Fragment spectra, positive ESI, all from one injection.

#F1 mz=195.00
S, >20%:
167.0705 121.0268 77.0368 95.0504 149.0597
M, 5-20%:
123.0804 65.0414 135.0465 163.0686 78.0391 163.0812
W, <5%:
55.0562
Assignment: No confident formula. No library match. It comes off at 1066 s.

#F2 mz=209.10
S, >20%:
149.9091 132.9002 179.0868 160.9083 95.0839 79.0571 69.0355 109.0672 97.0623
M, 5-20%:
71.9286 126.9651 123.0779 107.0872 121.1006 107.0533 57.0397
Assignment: Likely inorganic or metal-containing ion. A better scan would help confirm this. The spectrum may be mixed. It comes off at 1067 s.

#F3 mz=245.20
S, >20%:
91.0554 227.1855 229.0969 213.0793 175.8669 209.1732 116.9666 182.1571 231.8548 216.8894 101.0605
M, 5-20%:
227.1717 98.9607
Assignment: Likely inorganic or metal-containing ion. A better scan would help confirm this. It comes off at 1067 s.

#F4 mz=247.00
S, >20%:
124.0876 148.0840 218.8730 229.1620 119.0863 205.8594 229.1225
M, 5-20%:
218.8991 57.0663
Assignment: Likely inorganic or metal-containing ion. A better scan would help confirm this. It comes off at 1067 s.

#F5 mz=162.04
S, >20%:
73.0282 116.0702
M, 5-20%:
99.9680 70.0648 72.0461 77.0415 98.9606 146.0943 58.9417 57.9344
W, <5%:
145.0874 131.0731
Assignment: No confident formula. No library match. It comes off at 1067 s.

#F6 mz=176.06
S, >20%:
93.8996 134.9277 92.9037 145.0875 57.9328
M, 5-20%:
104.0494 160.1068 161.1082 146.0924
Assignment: Likely inorganic or metal-containing ion. A better scan would help confirm this. It comes off at 1067 s.

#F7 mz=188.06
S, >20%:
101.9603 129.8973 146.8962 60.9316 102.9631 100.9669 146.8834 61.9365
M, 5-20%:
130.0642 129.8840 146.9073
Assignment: Likely inorganic or metal-containing ion. It comes off at 1067 s.

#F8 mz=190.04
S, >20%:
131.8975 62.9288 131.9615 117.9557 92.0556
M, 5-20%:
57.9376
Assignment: Likely inorganic or metal-containing ion. A better scan would help confirm this. It comes off at 1067 s.

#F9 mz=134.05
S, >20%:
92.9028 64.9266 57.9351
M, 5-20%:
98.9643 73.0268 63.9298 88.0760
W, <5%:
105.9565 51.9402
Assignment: Likely inorganic or metal-containing ion. It comes off at 1067 s.

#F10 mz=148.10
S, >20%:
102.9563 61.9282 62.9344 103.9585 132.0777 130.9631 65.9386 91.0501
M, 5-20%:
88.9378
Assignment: Likely inorganic or metal-containing ion. It comes off at 1068 s.

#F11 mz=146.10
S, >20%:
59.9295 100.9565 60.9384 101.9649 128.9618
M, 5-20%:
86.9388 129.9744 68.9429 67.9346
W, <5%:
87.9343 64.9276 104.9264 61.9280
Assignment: Likely inorganic or metal-containing ion. It comes off at 1068 s.

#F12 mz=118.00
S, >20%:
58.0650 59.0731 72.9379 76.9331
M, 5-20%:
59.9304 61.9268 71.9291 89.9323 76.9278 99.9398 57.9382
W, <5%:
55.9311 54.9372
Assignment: Likely inorganic or metal-containing ion. A better scan would help confirm this. It comes off at 1068 s.

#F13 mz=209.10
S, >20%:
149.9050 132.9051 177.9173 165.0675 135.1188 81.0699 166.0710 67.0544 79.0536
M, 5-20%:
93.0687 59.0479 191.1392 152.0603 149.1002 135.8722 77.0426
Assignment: Likely inorganic or metal-containing ion. A better scan would help confirm this. It comes off at 1069 s.

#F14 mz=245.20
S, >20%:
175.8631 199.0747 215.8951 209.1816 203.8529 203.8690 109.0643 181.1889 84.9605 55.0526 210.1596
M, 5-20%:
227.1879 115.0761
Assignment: Likely inorganic or metal-containing ion. A better scan would help confirm this. It comes off at 1069 s.

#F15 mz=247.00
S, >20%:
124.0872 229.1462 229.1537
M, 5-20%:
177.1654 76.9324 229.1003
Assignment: Likely inorganic or metal-containing ion. A better scan would help confirm this. It comes off at 1069 s.

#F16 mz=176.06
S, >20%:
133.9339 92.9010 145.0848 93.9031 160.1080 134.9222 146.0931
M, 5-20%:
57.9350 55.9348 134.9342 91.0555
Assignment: Likely inorganic or metal-containing ion. A better scan would help confirm this. The spectrum may be mixed. It comes off at 1069 s.

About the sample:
Sample origin: Mus musculus
Mass spectrometer: ABI Sciex 5600 TripleTOF
Study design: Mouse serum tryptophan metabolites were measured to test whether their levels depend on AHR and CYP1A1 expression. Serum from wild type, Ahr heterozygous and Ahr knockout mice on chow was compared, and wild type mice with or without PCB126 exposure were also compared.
Treatment: PCB126
Material: serum
Genotype: wild type
Run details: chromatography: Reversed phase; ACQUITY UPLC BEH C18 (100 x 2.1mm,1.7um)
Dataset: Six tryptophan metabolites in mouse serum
